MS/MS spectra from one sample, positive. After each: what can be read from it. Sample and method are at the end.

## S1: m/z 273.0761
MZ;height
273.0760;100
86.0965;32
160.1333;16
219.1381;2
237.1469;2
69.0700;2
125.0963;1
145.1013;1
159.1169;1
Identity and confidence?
Small ions: 86.0965 C5H12N+, 69.0700 C5H9+. Possible markers: 86.0965 (leucine or isoleucine immonium). RT 224 s.

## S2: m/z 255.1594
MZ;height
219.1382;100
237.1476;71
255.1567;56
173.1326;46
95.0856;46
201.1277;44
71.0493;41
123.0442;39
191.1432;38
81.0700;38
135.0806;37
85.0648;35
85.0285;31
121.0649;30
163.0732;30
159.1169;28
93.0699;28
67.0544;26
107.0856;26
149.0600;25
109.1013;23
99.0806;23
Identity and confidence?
Precursor loses 2 H2O to 219.1382, 3 H2O to 201.1277, CH2O2 + H2O to 191.1432, C6H10O4 to 109.1013. Small ions: 135.0806 C9H11O+, 123.0442 C7H7O2+, 121.0649 C8H9O+, 109.1013 C8H13+, 107.0856 C8H11+, 99.0806 C6H11O+, 95.0856 C7H11+, 93.0699 C7H9+, 85.0648 C5H9O+, 85.0285 C4H5O2+, 81.0700 C6H9+, 71.0493 C4H7O+, 67.0544 C5H7+. RT 229 s.

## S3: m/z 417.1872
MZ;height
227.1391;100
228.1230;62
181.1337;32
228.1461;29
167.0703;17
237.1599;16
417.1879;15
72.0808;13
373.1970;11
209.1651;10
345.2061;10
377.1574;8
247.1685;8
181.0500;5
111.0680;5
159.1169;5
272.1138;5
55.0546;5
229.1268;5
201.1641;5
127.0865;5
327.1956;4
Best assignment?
Tentative composition C21H30NaO7+. This scan alone may not settle the call. RT 221 s.

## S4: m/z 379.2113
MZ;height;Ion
210.1127;100;
154.0499;76;
151.0729;44;
361.1599;42;
343.1903;37;C21H27O4+ (2 H2O lost)
379.2113;32;C21H31O6+ (precursor)
361.2012;29;C21H29O5+ (H2O lost)
139.0729;29;
123.0441;24;C7H7O2+
145.1013;21;C11H13+
325.1792;20;C21H25O3+ (3 H2O lost)
109.1012;16;C8H13+
147.1169;13;C11H15+
119.0856;13;C9H11+
203.1429;13;C14H19O+
187.1484;13;C14H19+
297.1848;13;C20H25O2+ (CH6O4 lost)
95.0493;13;C6H7O+
107.0857;12;C8H11+
121.1014;12;
95.0857;12;C7H11+
81.0700;11;C6H9+
Best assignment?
C21H31O6+; most likely C21H30O6 as [M+H]+. No structure assigned. RT 225 s.

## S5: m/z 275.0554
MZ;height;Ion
257.0446;100;C14H9O5+ (H2O lost)
275.0556;26;C14H11O6+ (precursor)
258.0481;9;
257.0792;4;
Annotation?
Tentative composition C14H11O6+. RT 223 s.

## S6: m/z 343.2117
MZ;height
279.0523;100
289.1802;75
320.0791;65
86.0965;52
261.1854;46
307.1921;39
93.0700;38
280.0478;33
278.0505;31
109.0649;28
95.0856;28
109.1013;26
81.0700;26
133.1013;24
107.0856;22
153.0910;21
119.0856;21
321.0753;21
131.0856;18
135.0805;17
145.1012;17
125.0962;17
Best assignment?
Precursor loses 3 H2O to 289.1802. Small ions: 135.0805 C9H11O+, 133.1013 C10H13+, 131.0856 C10H11+, 125.0962 C8H13O+, 119.0856 C9H11+, 109.1013 C8H13+, 109.0649 C7H9O+, 107.0856 C8H11+, 95.0856 C7H11+, 93.0700 C7H9+, 86.0965 C5H12N+, 81.0700 C6H9+. Possible markers: 86.0965 (leucine or isoleucine immonium). RT 228 s.

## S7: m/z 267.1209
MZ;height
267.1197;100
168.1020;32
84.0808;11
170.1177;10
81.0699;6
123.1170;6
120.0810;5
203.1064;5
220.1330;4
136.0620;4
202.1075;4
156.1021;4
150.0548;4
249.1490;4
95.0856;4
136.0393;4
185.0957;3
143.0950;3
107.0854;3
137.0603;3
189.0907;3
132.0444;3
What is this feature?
Small ions: 156.1021 C8H14NO2+, 136.0620 C5H6N5+, 123.1170 C9H15+, 120.0810 C8H10N+, 107.0854 C8H11+, 95.0856 C7H11+, 84.0808 C5H10N+, 81.0699 C6H9+. Possible markers: 120.0810 (phenylalanine immonium), 84.0808 (lysine or pipecolate immonium). RT 225 s.

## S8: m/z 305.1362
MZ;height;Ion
305.1360;100;C15H22NaO5+ (precursor)
113.0598;19;C6H9O2+
137.0598;8;C8H9O2+
288.1958;8;
109.0649;6;C7H9O+
287.1657;4;
83.0492;3;C5H7O+
81.0699;2;C6H9+
133.1013;2;C10H13+
131.0856;2;C10H11+
247.1332;2;C15H19O3+ (H3NaO2 lost)
138.0188;2;
114.0631;2;
135.0805;2;C9H11O+
269.1555;2;
274.9987;2;
286.1445;2;
93.0700;2;C7H9+
149.0963;2;C10H13O+
107.0856;1;C8H11+
177.0909;1;C11H13O2+
69.0336;1;C4H5O+
Annotation?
Tentative composition C15H22NaO5+. RT 227 s.
Chance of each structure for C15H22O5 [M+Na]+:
Octyl gallate, CCCCCCCCOC(=O)c1cc(O)c(O)c(O)c1 10%
something else 90%

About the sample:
Species: Alternaria
MS platform: Q Exactive
Extract: ethyl acetate
Material: fungal culture extract
Time: 3 weeks
Method: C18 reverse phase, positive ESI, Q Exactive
Title: Chemical and Genetic Fungal Diversity
